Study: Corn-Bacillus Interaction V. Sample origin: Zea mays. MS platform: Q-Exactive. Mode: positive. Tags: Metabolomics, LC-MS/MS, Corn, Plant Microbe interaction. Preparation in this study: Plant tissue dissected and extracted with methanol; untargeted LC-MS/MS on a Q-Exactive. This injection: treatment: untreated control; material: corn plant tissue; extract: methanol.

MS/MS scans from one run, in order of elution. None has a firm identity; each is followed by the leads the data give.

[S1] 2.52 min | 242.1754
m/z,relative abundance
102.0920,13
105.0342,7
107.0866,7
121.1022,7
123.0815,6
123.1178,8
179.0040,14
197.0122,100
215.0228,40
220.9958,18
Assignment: Tentative composition C13H24NO3+. Some main peaks are unassigned, so the spectrum may be mixed.

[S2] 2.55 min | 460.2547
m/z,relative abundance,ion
84.0816,4,C5H10N+
89.0601,5,C4H9O2+
102.0914,100,C5H12NO+
123.1167,15,C9H15+
460.2535,24,precursor
Assignment: Tentative composition C22H38NO9+. This scan alone may not settle the call. Confidence 0.75.

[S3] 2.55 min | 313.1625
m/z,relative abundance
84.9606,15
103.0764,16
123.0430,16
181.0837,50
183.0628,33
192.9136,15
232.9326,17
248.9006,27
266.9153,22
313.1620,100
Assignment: Tentative composition C14H26NaO6+. This scan alone may not settle the call.

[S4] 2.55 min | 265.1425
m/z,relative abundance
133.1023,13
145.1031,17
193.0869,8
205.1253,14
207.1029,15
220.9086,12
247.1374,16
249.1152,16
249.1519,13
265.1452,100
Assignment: Tentative composition C15H21O4+.

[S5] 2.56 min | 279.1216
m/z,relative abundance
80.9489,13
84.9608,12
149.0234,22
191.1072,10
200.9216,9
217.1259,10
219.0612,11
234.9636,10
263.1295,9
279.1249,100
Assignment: Tentative composition C15H19O5+. This scan alone may not settle the call.

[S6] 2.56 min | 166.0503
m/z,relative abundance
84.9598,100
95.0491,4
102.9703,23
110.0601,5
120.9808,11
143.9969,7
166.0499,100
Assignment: Probably not a sample metabolite as such: calcium adduct ion, CaC2H12N3O3+. Confidence 0.59.

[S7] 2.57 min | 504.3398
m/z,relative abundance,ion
86.0969,5,
87.0441,17,C4H7O2+
89.0598,100,C4H9O2+
131.0718,8,
133.0860,62,C6H13O3+
140.0698,5,
177.1126,17,C8H17O4+
229.1547,31,
Assignment: [M+NH4]+ of C22H46O11; best candidate, uncertain: CCOCCOCCOCCOCCOCCOCCOCCOCCOCCOCCO. Likely class: Organooxygen compounds. Confidence 0.61.
Candidates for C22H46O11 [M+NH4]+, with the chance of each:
  CCOCCOCCOCCOCCOCCOCCOCCOCCOCCOCCO (0.61)
  OCCOCCOCCOCCOCCCCOCCOCCOCCOCCOCCO (0.03)
  something else (0.36)

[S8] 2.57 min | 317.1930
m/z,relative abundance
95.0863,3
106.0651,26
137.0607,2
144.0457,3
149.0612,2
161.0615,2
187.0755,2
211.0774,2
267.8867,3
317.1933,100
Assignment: By mass alone: 106.0651 C7H8N+, 95.0863 C7H11+. No confident formula. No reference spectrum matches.

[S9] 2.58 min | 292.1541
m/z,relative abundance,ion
84.9603,6,
86.0965,24,C5H12N+
161.0598,47,C10H9O2+
178.0886,16,
228.9177,13,
232.9305,5,
246.1485,33,C15H20NO2+ (loss of CH2O2)
247.1531,8,
275.0968,6,
292.1540,100,precursor
Assignment: Ion C16H22NO4+, likely [M+H]+ of C16H21NO4; structure open. Likely class: Carboxylic acids and derivatives. Confidence 0.88.

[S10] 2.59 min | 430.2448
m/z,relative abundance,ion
81.0700,7,C6H9+
89.0598,8,C4H9O2+ (*CCC(=O)OC)
102.0914,7,C5H12NO+
115.0390,11,C5H7O3+ (*C(=O)CCC(=O)OC)
123.1168,22,C9H15+
133.0859,9,C6H13O3+
159.0654,26,C7H11O4+ (*CCOC(=O)CCC(=O)OC)
216.1233,100,C10H18NO4+
217.1267,12,
430.2436,30,precursor
Assignment: [M+H]+ of C21H35NO8, probably COC(=O)CCC(=O)OCCN1C(C)(C)CC(OC(=O)CCC(=O)OC)CC1(C)C. Confidence 0.78.
Candidates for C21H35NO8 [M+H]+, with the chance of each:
  COC(=O)CCC(=O)OCCN1C(C)(C)CC(OC(=O)CCC(=O)OC)CC1(C)C (0.78)
  something else (0.22)

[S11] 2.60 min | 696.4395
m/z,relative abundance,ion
87.0451,24,C4H7O2+
89.0598,100,C4H9O2+ (*CCOCCO)
133.0860,74,C6H13O3+ (*CCOCCOCCO)
177.1142,9,
227.0357,5,
301.3032,6,
342.0856,5,
481.0749,6,
492.2346,7,
650.1163,6,
Assignment: [M+NH4]+ of C30H62O16, probably HO-PEG15-OH, OCCOCCOCCOCCOCCOCCOCCOCCOCCOCCOCCOCCOCCOCCOCCO. Likely class: Organooxygen compounds. Confidence 0.87.
Candidates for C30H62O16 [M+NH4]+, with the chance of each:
  HO-PEG15-OH, OCCOCCOCCOCCOCCOCCOCCOCCOCCOCCOCCOCCOCCOCCOCCO (0.87)
  something else (0.13)

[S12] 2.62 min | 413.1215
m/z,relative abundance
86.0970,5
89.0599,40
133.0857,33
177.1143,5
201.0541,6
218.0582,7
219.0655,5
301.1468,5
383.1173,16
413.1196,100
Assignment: By mass alone: 89.0599 C4H9O2+, 86.0970 C5H12N+. Possible markers: 89.0599 (polyethylene glycol unit). No confident formula. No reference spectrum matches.

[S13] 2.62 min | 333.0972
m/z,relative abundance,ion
107.0493,26,C7H7O+
119.0492,28,C8H7O+
121.0285,100,C7H5O2+
122.0324,11,
135.0442,31,C8H7O2+
137.0614,16,
148.0538,13,
149.0617,15,
177.0572,16,
251.1682,13,
Assignment: Ion C17H17O7+, likely [M+H]+ of C17H16O7; structure open. Confidence 0.86.

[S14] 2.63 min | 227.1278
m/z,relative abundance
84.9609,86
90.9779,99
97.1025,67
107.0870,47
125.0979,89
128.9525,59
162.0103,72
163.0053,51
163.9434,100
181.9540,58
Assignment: No confident formula. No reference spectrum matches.

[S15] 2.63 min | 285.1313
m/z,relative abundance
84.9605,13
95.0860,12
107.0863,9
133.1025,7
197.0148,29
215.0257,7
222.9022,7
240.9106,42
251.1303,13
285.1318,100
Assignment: By mass alone: 107.0863 C8H11+, 95.0860 C7H11+. No confident formula. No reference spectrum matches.

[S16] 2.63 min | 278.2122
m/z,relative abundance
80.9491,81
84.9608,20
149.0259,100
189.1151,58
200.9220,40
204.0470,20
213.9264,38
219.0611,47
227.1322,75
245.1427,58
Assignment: No confident formula. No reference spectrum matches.

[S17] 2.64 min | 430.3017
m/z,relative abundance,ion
87.0449,8,C4H7O2+
89.0598,85,C4H9O2+
115.0402,6,
123.1183,6,
133.0860,100,C6H13O3+
134.0892,10,
159.0661,13,C7H11O4+
177.1147,12,C11H15NO+•
216.1230,36,C10H18NO4+
221.1421,9,
Assignment: Tentative composition C19H44NO9+. Confidence 0.54.

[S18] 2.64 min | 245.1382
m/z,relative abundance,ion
81.0706,4,C6H9+
83.0863,9,C6H11+
84.9604,5,
97.1012,36,C7H13+
107.0866,12,C8H11+
124.0870,100,
125.0960,44,C8H13O+
189.1121,39,C9H17O4+ (loss of C3H4O)
227.1315,16,
245.1413,46,precursor
Assignment: Ion formula C12H21O5+; adduct and structure open. This scan alone may not settle the call. Confidence 0.97.

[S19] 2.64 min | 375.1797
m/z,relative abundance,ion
157.1085,18,C6H13N4O+
159.0315,7,
174.0551,100,C10H8NO2+
175.0586,13,
177.0422,41,C9H7NO3+•
184.1193,32,C7H14N5O+
200.1143,53,C7H14N5O2+
201.1201,5,
344.1592,16,C16H20N6O3+•
375.1777,42,precursor
Assignment: Tentative composition C17H23N6O4+. Confidence 0.51.

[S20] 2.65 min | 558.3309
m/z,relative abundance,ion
126.0560,6,C6H8NO2+
151.0412,9,
199.1456,4,
263.1390,69,C14H19N2O3+
264.1467,10,C12H18N5O2+
360.1519,5,
360.1921,100,C19H26N3O4+
361.1958,24,
Assignment: Likely CC(C)C(N)C(=O)NC(C(=O)N1CCCC1C(=O)N1CCCC1C(=O)NC(Cc1ccccc1)C(=O)O)C(C)C or a close isomer (C29H43N5O6, [M+H]+). Confidence 0.78.
Candidates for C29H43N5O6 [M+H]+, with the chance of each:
  CC(C)C(N)C(=O)NC(C(=O)N1CCCC1C(=O)N1CCCC1C(=O)NC(Cc1ccccc1)C(=O)O)C(C)C (0.78)
  something else (0.22)

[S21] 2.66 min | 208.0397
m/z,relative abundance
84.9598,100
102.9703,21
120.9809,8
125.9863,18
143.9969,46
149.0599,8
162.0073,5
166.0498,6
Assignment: Probably not a sample metabolite as such: calcium adduct ion, CaC7H10N3O2+. Confidence 0.80.

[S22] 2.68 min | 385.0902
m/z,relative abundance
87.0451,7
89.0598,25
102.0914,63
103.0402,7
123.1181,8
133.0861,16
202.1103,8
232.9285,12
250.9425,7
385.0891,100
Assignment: Ion formula C18H18NaO8+; adduct and structure open. This ion alone may not settle the call.

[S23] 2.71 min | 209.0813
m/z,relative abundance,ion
84.9598,100,
102.9702,18,
121.0648,26,C8H9O+ (loss of C3H4O3)
131.0493,18,C9H7O+ (loss of C2H6O3)
143.9969,35,
145.0286,34,C9H5O2+ (loss of C2H8O2)
149.0599,48,C9H9O2+ (loss of C2H4O2)
177.0547,86,C10H9O3+ (loss of CH4O)
191.0703,48,C11H11O3+ (loss of H2O)
209.0810,60,precursor
Assignment: Ion formula C11H13O4+; adduct and structure open. Confidence 1.00.

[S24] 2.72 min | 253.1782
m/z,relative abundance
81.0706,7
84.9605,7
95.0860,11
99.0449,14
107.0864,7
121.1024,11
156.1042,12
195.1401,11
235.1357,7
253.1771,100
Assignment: No confident formula. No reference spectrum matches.

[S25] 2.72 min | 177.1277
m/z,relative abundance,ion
91.0543,17,C7H7+ (loss of C5H10O)
117.0700,4,C9H9+ (loss of C3H8O)
119.0492,56,C8H7O+ (loss of C4H10)
131.0856,12,C10H11+ (loss of C2H6O)
147.0441,11,
149.0963,7,C10H13O+ (loss of C2H4)
150.0551,13,
159.1169,19,C12H15+ (loss of H2O)
161.0597,8,
177.1275,100,precursor
Assignment: Ion C12H17O+, likely [M+H]+ of C12H16O; structure open. Confidence 0.82.

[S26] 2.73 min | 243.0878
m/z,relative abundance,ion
105.0345,3,C7H5O+
172.0870,17,C10H10N3+ (loss of C2HNO2)
197.0122,12,
198.0685,3,
198.1853,6,
200.0837,2,
215.0262,5,
216.0768,15,C11H10N3O2+ (loss of HCN)
218.0952,2,
243.0876,100,precursor
Assignment: [M+H]+ of C12H10N4O2, probably lumichrome, Cc1cc2nc3[nH]c(=O)[nH]c(=O)c3nc2cc1C. Confidence 0.85.
Candidates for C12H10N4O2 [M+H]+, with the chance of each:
  lumichrome, Cc1cc2nc3[nH]c(=O)[nH]c(=O)c3nc2cc1C (0.85)
  something else (0.15)

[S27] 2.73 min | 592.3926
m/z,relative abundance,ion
87.0449,26,C4H7O2+
88.0487,5,
89.0597,100,C4H9O2+
131.0714,8,C6H11O3+
133.0858,71,C6H13O3+
142.1581,4,
177.1149,21,C11H15NO+•
243.2803,4,
484.3743,6,
556.7766,5,
Assignment: Tentative composition C26H58NO13+. Confidence 0.77.

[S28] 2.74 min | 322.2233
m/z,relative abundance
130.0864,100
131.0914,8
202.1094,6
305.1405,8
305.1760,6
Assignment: Ranked ion formulas (unconfirmed): C15H32NO6+ (47% of fragment height). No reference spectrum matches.

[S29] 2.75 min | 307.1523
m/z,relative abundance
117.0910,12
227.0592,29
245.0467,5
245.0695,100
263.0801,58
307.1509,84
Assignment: Tentative composition C15H24NaO5+. Some main peaks are unassigned, so the spectrum may be mixed.

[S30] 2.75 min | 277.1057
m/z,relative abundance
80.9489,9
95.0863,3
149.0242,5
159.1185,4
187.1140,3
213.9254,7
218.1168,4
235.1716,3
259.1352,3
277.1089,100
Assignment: By mass alone: 95.0863 C7H11+. No confident formula. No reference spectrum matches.

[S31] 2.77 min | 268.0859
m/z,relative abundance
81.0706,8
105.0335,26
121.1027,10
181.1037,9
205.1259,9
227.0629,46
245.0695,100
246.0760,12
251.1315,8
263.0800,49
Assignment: Reads as metal adduct ion. Confidence 0.55.

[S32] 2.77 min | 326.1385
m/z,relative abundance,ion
91.0547,8,C7H7+
117.0910,100,C6H13O2+
118.0956,8,
120.0810,18,C8H10N+
161.0598,59,C10H9O2+
175.1331,26,
245.0735,10,
280.1335,16,C18H18NO2+ (loss of CH2O2)
309.2274,34,
326.1381,74,precursor
Assignment: Ion C19H20NO4+, likely [M+H]+ of C19H19NO4; structure open. Confidence 0.84.

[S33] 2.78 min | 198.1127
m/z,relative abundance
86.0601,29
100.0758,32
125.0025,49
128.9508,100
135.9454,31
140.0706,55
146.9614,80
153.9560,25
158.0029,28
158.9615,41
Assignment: Tentative composition C10H16NO3+. The call may need more than this one scan. Some main peaks are unassigned, so the spectrum may be mixed.

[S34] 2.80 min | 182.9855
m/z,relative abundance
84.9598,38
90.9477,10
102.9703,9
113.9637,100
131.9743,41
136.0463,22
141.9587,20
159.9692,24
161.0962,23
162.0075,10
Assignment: Reads as inorganic or metal-containing ion. Confidence 0.80.
